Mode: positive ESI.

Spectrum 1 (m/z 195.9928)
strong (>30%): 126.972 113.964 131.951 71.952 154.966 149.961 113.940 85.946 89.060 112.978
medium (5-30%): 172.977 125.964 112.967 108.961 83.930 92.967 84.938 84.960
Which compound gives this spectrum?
Reads as inorganic or metal-containing ion. It comes off at 856 s.

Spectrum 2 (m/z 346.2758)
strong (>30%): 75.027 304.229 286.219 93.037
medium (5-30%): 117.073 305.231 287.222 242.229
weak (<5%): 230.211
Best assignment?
Mass differences fit C3H6 to 304.229. Ranked ion formulas (unconfirmed): C19H40NO2S+ (score 0.20, explains 80%). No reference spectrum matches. It comes off at 858 s.

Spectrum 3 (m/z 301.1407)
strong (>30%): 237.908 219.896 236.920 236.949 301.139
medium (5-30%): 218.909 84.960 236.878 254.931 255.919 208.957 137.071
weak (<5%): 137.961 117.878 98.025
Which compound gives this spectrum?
Ion formula probably C18H21O4+. May be an in-source fragment. Some main peaks are unassigned, so the spectrum may be mixed. It comes off at 859 s.

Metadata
The study covers: Bacteria, Fungi
MS platform: Q Exactive Plus
Setting: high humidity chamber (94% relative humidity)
Material: building material coupon swab
Title: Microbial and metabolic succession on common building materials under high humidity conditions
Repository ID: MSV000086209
